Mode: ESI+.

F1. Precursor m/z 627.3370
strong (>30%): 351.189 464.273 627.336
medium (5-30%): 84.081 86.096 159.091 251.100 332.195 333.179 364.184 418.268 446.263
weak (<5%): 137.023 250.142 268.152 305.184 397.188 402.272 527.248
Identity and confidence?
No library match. No formula scored well. Fragments with one fitting formula: 159.091 C10H11N2+, 86.096 C5H12N+, 84.081 C5H10N+. RT 416 s.

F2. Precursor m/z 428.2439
strong (>30%): 70.065 [C4H8N+] 76.039 [C2H6NO2+] 86.060 [C4H8NO+] 158.081 [C7H12NO3+] 209.133 [C16H17+] 227.143 [C16H19O+] 317.227 [C24H29+] 335.237 [C24H31O+ (loss of CH3NO4)]
medium (5-30%): 81.070 [C6H9+] 85.065 [C5H9O+] 95.085 [C7H11+] 98.060 [C5H8NO+] 107.085 [C8H11+] 132.065 [C5H10NO3+] 137.023 [C7H5O3+] 154.086 [C8H12NO2+] 157.101 [C12H13+] 159.117 [C12H15+] 183.117 [C14H15+] 197.133 [C15H17+] 199.148 [C15H19+] 211.148 [C16H19+] 223.149 [C17H19+] 225.164 [C17H21+] 235.148 [C18H19+] 253.159 [C18H21O+] 353.248 [C24H33O2+ (loss of CHNO3)] 410.270
Annotation?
Tentative composition C25H34NO5+. A better scan would help confirm this. (p = 0.85). RT 416 s.

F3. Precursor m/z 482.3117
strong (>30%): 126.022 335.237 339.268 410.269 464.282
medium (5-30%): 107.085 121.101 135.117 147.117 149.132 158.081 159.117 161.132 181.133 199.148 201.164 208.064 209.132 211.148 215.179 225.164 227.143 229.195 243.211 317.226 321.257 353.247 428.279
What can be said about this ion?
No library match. No formula scored well. Losses from the precursor: 3 H2O to 428.279. Fragments with one fitting formula: 161.132 C12H17+, 159.117 C12H15+, 158.081 C7H12NO3+, 149.132 C11H17+, 147.117 C11H15+, 135.117 C10H15+, 121.101 C9H13+, 107.085 C8H11+. RT 416 s.

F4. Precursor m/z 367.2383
strong (>30%): 146.060 [C9H8NO+] 180.175 [C12H22N+] 181.178 188.071 [C11H10NO2+] 189.074
medium (5-30%): 72.081 [C4H10N+] 121.101 [C9H13+] 122.105 130.065 [C9H8N+] 131.069 144.081 [C10H10N+] 145.084 147.063 238.181 [C14H24NO2+] 239.184
weak (<5%): 93.070 109.101 [C8H13+] 118.065 [C8H8N+] 136.112 196.133 [C11H18NO2+] 197.137
Best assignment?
Ion C23H31N2O2+, likely [M+H]+ of C23H30N2O2; structure open. A better scan would help confirm this. (p = 0.76). RT 416 s.

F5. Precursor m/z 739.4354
strong (>30%): 86.096 [C5H12N+] 286.140 496.239
medium (5-30%): 183.113 [C9H15N2O2+] 199.181 [C11H23N2O+] 200.139 [C9H18N3O2+] 227.176 [C12H23N2O2+] 228.135 [C10H18N3O3+] 240.134 [C11H18N3O3+] 258.145 [C11H20N3O4+] 296.198 [C15H26N3O3+] 341.219 353.219 371.229 381.214 383.157 399.224 400.183 [C16H26N5O7+] 450.234 468.245 [C21H34N5O7+] 484.312 512.307 513.266 [C22H37N6O8+] 581.329 [C27H45N6O8+] 609.323 [C28H45N6O9+] 626.349 [C28H48N7O9+] 722.407 [C34H56N7O10+ (loss of NH3)] 739.429 [precursor]
Best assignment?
Tentative composition C34H59N8O10+. (p = 0.61). RT 417 s.
Structure candidates for C34H58N8O10 [M+H]+, most likely first: CCC(C)C1NC(=O)CNC(=O)C(CC(=O)O)NC(=O)C(CC(C)C)NC(=O)C(C(C)CC)NC(=O)C(CC(N)=O)NC(=O)C(CC(C)C)NC1=O (in silico), p=0.10; other, p=0.90

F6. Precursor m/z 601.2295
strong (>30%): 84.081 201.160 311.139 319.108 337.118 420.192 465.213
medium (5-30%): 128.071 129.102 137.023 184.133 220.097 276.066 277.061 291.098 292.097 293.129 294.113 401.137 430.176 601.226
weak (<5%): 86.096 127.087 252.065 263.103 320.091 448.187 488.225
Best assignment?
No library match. Formula candidates: C32H33N4O8+, score 0.12. Fragments with one fitting formula: 129.102 C6H13N2O+, 128.071 C6H10NO2+, 84.081 C5H10N+. Commonly read as 84.081 (lysine or pipecolate immonium), though other structures fit. RT 417 s.

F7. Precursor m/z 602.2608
strong (>30%): 448.235 584.250 [C32H34N5O6+ (loss of H2O)]
medium (5-30%): 84.081 [C5H10N+] 161.034 [C8H5N2O2+] 201.160 [C10H21N2O2+] 215.082 [C12H11N2O2+] 249.066 [C15H9N2O2+] 251.082 [C15H11N2O2+] 303.113 [C19H15N2O2+] 321.124 [C19H17N2O3+] 332.140 [C20H18N3O2+] 334.155 [C20H20N3O2+]
weak (<5%): 202.163 232.108 244.108 [C13H14N3O2+] 267.077 294.124 [C17H16N3O2+] 320.140 350.150 [C20H20N3O3+] 403.213 [C24H27N4O2+] 466.234 513.176
Best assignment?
Ion C32H36N5O7+, likely [M+H]+ of C32H35N5O7; structure open. (p = 0.76). RT 418 s.

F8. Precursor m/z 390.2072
strong (>30%): 242.154 [C16H20NO+] 390.207 [precursor]
medium (5-30%): 70.065 [C4H8N+] 71.068 79.054 [C6H7+] 103.054 [C8H7+] 107.049 [C7H7O+] 131.049 [C9H7O+] 174.128 [C12H16N+] 220.133 [C13H18NO2+] 231.121
weak (<5%): 84.081 86.096 105.070 [C8H9+] 132.081 [C9H10N+] 137.024 179.162 212.108 231.151 291.172 299.153 372.260
What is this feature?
Tentative composition C25H28NO3+. (p = 0.75). RT 418 s.

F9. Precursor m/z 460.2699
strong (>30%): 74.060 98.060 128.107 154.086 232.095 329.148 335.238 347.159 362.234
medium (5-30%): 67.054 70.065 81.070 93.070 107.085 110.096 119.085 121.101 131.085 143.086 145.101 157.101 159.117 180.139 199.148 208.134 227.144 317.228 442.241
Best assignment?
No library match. No formula scored well. Fragments with one fitting formula: 159.117 C12H15+, 157.101 C12H13+, 154.086 C8H12NO2+, 145.101 C11H13+, 143.086 C11H11+, 131.085 C10H11+, 128.107 C7H14NO+, 121.101 C9H13+, 119.085 C9H11+, 110.096 C7H12N+, 107.085 C8H11+, 98.060 C5H8NO+, 93.070 C7H9+, 81.070 C6H9+, 74.060 C3H8NO+, 70.065 C4H8N+, 67.054 C5H7+. Commonly read as 70.065 (proline immonium), though other structures fit. RT 418 s.

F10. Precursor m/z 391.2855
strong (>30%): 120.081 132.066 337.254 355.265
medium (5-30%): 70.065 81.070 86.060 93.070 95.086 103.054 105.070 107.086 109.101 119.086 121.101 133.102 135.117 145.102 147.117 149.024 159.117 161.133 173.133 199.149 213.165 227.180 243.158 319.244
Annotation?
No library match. No formula scored well. Losses from the precursor: 2 H2O to 355.265, 3 H2O to 337.254. Fragments with one fitting formula: 173.133 C13H17+, 161.133 C12H17+, 159.117 C12H15+, 147.117 C11H15+, 145.102 C11H13+, 135.117 C10H15+, 133.102 C10H13+, 132.066 C5H10NO3+, 121.101 C9H13+, 120.081 C8H10N+, 119.086 C9H11+, 109.101 C8H13+, 107.086 C8H11+, 105.070 C8H9+, 103.054 C8H7+, 95.086 C7H11+, 93.070 C7H9+, 86.060 C4H8NO+, 81.070 C6H9+, 70.065 C4H8N+. Commonly read as 120.081 (phenylalanine immonium), 70.065 (proline immonium), though other structures fit. RT 419 s.

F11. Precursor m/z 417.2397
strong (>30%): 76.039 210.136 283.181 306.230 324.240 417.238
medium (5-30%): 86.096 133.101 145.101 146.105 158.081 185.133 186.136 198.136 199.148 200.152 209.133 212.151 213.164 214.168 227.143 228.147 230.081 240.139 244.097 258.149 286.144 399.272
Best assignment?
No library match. Formula candidates: C23H33N2O5+, score 0.18. Fragments with one fitting formula: 158.081 C7H12NO3+, 145.101 C11H13+, 133.101 C10H13+, 86.096 C5H12N+, 76.039 C2H6NO2+. Commonly read as 86.096 (leucine or isoleucine immonium), though other structures fit. RT 420 s.

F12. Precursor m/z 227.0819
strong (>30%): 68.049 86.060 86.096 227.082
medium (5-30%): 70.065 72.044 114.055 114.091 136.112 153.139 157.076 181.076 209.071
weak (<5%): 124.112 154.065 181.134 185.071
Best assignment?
The ion is C13H11N2O2+. A better scan would help confirm this. RT 420 s.

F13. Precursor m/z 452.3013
strong (>30%): 76.039 [C2H6NO2+] 196.097 [C10H14NO3+] 199.148 [C15H19+] 209.133 [C16H17+] 305.227 [C23H29+] 323.237 [C23H31O+] 398.270 [C25H36NO3+ (loss of 3 H2O)]
medium (5-30%): 70.065 [C4H8N+] 72.081 [C4H10N+] 84.081 [C5H10N+] 86.096 [C5H12N+] 115.087 133.101 [C10H13+] 137.023 [C7H5O3+] 145.101 [C11H13+] 158.081 [C7H12NO3+] 159.117 [C12H15+] 171.117 [C13H15+] 185.133 [C14H17+] 197.133 [C15H17+] 211.149 [C16H19+] 213.164 [C16H21+] 225.164 [C17H21+] 227.143 [C16H19O+] 227.180 [C17H23+] 249.164 281.190 281.227
Which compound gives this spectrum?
[M+H]+ of C25H41NO6; a weak lead is CC(CC(=O)NCC(=O)O)C1CCC2C3C(O)CC4CC(O)CCC4(C)C3CC(O)C12C or something close to it. (p = 0.51). RT 421 s.
Structure candidates for C25H41NO6 [M+H]+, most likely first: CC(CC(=O)NCC(=O)O)C1CCC2C3C(O)CC4CC(O)CCC4(C)C3CC(O)C12C, p=0.10; other, p=0.90

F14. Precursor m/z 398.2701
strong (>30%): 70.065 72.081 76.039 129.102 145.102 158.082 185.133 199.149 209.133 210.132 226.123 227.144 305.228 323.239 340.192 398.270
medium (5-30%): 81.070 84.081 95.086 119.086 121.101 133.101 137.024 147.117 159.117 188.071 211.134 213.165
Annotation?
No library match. No formula scored well. Losses from the precursor: C2H5NO2 to 323.239. Fragments with one fitting formula: 159.117 C12H15+, 158.082 C7H12NO3+, 147.117 C11H15+, 145.102 C11H13+, 133.101 C10H13+, 129.102 C6H13N2O+, 121.101 C9H13+, 119.086 C9H11+, 95.086 C7H11+, 84.081 C5H10N+, 81.070 C6H9+, 76.039 C2H6NO2+, 72.081 C4H10N+, 70.065 C4H8N+. Commonly read as 84.081 (lysine or pipecolate immonium), 70.065 (proline immonium), though other structures fit. RT 421 s.

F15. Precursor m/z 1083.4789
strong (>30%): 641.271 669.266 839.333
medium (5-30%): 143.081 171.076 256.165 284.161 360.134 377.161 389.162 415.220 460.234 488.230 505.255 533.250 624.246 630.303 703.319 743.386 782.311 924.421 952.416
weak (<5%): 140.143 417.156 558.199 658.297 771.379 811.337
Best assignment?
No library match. No formula scored well. Fragments with one fitting formula: 171.076 C7H11N2O3+, 143.081 C6H11N2O2+. RT 422 s.

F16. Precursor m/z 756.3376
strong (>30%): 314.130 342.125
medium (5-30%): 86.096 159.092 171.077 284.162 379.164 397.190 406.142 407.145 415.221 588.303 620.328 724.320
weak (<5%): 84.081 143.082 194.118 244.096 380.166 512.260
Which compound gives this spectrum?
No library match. No formula scored well. Fragments with one fitting formula: 171.077 C7H11N2O3+, 159.092 C10H11N2+, 86.096 C5H12N+. RT 422 s.

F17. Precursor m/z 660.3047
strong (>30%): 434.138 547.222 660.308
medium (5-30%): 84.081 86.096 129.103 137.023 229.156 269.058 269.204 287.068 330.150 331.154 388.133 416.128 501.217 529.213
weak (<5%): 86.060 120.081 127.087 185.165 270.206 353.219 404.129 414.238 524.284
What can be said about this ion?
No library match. No formula scored well. Fragments with one fitting formula: 129.103 C6H13N2O+, 86.096 C5H12N+, 84.081 C5H10N+. Commonly read as 84.081 (lysine or pipecolate immonium), though other structures fit. RT 422 s.

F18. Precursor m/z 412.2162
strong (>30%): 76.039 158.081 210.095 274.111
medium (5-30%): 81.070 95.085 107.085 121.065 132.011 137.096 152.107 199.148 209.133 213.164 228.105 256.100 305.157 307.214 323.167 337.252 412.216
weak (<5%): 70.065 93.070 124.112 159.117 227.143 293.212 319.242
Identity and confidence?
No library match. Formula candidates: C21H34NO5S+, score 0.81. If C21H34NO5S+: fragments: 323.167 C18H27O3S+, 305.157 C18H25O2S+, 274.111 C12H20NO4S+, 256.100 C12H18NO3S+, 228.105 C11H18NO2S+, 227.143 C16H19O+, 213.164 C16H21+, 210.095 C11H16NOS+, 209.133 C16H17+, 199.148 C15H19+, 159.117 C12H15+, 158.081 C7H12NO3+, 152.107 C9H14NO+, 137.096 C9H13O+, 132.011 C4H6NO2S+, 124.112 C8H14N+, 121.065 C8H9O+, 107.085 C8H11+, 95.085 C7H11+, 93.070 C7H9+, 81.070 C6H9+, 76.039 C2H6NO2+, 70.065 C4H8N+. RT 423 s.

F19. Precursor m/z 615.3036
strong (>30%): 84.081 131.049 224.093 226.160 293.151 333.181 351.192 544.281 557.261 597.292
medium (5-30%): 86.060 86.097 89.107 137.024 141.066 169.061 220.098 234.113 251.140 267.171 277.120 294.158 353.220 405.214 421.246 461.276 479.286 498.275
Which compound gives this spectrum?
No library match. Formula candidates: C37H41F2N2O4+, score 0.48; C34H42F3N2O5+, score 0.48. Losses from the precursor: H2O to 597.292. Fragments with one fitting formula: 169.061 C7H9N2O3+, 141.066 C6H9N2O2+, 89.107 C4H13N2+, 86.097 C5H12N+, 86.060 C4H8NO+, 84.081 C5H10N+. Commonly read as 86.097 (leucine or isoleucine immonium), 84.081 (lysine or pipecolate immonium), though other structures fit. RT 423 s.

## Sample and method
Source: Burkholderia
MS platform: Orbitrap ID-X
This injection: method: Orbitrap ID-X LC-MS/MS; medium: 2S4G; extract: butanol
Project: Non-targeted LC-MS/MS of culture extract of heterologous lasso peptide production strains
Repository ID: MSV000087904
